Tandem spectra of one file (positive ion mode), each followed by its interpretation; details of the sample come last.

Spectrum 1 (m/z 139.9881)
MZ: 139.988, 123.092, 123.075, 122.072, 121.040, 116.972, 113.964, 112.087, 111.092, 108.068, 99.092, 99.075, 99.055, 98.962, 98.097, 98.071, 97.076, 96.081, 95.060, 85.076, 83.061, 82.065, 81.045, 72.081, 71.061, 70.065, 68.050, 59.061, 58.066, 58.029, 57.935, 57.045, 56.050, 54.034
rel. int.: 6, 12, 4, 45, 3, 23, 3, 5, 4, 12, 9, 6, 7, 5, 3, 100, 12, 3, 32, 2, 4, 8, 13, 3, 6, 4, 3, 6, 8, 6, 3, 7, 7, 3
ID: Likely inorganic or metal-containing ion. A better scan would help confirm this. Elutes at 490 s.

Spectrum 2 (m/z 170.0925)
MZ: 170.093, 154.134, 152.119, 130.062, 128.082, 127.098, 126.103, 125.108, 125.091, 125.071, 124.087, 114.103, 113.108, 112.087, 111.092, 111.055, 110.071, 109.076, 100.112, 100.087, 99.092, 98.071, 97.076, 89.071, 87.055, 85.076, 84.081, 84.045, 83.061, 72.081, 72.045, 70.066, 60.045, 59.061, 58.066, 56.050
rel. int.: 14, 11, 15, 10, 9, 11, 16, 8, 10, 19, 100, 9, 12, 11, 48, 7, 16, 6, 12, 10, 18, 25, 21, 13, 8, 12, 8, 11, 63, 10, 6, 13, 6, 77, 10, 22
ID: Mass differences fit CO2 to 126.103, CH3NO to 125.071, CH2O2 to 124.087, C2H4O2 to 110.071. C7H12N3O2+; most likely C7H11N3O2 as [M+H]+. No structure assigned. Elutes at 490 s.
Chance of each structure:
  1-Methyl-L-histidine, Cn1cnc(CC(N)C(=O)O)c1 as [M+H]+ 0.06
  3-methylhistidine, C[n+]1c[nH]cc1CC(N)C(=O)O as [M+H]+ 0.06
  2-(1H-imidazol-5-ylmethylamino)propanoic acid, CC(NCc1cnc[nH]1)C(=O)O as [M+H]+ 0.04
  other 0.84

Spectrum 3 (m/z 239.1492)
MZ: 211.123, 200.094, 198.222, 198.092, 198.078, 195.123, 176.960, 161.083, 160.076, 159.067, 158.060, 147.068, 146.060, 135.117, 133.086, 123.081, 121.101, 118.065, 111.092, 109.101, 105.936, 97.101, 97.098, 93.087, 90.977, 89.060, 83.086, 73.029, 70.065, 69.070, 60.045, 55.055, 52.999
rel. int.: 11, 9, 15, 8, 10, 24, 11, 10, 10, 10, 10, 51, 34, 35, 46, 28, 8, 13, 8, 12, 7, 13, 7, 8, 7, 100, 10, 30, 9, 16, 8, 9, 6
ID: [M+H]+ of C10H22O6; a weak lead is pentaethylene glycol, OCCOCCOCCOCCOCCO or something close to it. Elutes at 493 s.
Chance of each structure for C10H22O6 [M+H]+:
  pentaethylene glycol, OCCOCCOCCOCCOCCO 0.43
  4-[2-[2-(2-hydroxyethoxy)ethoxy]ethoxy]butane-1,3-diol, OCCOCCOCCOCC(O)CCO 0.05
  other 0.52

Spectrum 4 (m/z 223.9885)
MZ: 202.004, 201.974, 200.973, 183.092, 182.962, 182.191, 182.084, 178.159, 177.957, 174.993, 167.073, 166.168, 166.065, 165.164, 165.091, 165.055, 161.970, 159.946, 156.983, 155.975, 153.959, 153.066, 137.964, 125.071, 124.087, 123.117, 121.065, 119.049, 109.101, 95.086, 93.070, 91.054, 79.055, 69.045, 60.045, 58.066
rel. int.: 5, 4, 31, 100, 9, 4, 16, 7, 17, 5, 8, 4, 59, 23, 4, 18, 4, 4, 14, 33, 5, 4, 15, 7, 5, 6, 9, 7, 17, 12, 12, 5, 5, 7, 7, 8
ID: Likely inorganic or metal-containing ion. A better scan would help confirm this. Elutes at 494 s.

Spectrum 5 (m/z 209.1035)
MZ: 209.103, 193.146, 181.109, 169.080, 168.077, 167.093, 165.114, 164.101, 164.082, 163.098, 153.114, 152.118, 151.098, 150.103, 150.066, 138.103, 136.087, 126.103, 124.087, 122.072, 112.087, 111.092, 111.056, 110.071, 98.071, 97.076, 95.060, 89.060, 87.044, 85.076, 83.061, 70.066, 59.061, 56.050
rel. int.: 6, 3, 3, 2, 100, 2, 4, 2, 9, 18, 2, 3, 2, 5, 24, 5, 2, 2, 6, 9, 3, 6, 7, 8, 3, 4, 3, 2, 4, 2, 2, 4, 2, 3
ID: Mass differences fit CH2O2 to 163.098. Ion formula probably C9H13N4O2+. Elutes at 493 s.

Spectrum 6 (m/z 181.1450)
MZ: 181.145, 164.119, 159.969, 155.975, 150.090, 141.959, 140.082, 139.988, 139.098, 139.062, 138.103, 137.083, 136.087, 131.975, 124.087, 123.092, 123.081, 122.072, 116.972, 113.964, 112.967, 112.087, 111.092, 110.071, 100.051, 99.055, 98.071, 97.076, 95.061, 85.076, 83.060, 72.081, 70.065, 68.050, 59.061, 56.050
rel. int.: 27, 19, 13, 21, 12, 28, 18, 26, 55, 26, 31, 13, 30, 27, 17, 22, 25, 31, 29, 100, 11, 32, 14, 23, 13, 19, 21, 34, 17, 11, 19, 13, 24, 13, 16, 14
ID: Mass differences fit NH3 to 164.119, C3H6 to 139.098, C2H7N to 136.087, C3H9N to 122.072. The ion is C9H17N4+. A better scan would help confirm this. Elutes at 492 s.

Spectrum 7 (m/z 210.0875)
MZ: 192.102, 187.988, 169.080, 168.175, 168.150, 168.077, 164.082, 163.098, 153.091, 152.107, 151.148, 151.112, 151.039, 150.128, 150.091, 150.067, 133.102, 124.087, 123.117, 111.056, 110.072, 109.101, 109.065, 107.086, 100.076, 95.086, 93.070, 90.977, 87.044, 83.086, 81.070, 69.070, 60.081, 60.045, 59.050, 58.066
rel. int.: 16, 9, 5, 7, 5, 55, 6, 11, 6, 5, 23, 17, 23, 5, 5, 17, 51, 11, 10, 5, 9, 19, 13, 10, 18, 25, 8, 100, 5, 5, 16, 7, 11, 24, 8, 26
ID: Mass differences fit C2H2O to 168.077, C2H4O2 to 150.067, C3H2O3 to 124.087. The ion is C9H12N3O3+. A better scan would help confirm this. Elutes at 494 s.

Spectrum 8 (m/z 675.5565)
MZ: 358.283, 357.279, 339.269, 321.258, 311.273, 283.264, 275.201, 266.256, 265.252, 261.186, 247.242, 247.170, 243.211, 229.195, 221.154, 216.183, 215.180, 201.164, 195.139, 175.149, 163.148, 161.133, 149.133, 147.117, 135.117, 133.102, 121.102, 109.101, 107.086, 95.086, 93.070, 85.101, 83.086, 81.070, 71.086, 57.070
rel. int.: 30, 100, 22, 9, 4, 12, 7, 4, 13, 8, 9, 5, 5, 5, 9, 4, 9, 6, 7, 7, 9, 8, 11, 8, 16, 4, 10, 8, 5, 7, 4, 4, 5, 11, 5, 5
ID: C42H75O6+; most likely C42H74O6 as [M+H]+. No structure assigned. Elutes at 487 s.
Chance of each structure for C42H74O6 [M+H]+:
  CCCCCCC(O)CCCCCCCCCCC(=O)OC1CCC2(C)C(CCC3C2CC(O)C2(C)C(C(C)CCC(=O)O)CCC32)C1 (in silico) 0.08
  CCCCCCC(O)CCCCCCCCCCC(=O)OC1CCC2(C)C(C1)CC(O)C1C2CCC2(C)C(C(C)CCC(=O)O)CCC12 (in silico) 0.06
  other 0.86

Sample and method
Species: Homo sapiens
Instrument: Q Exactive
Study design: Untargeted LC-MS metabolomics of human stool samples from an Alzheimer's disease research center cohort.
This injection: material: stool
Study: U19 Stanford ADRC Samples
Keywords: metabolomics, stool samples
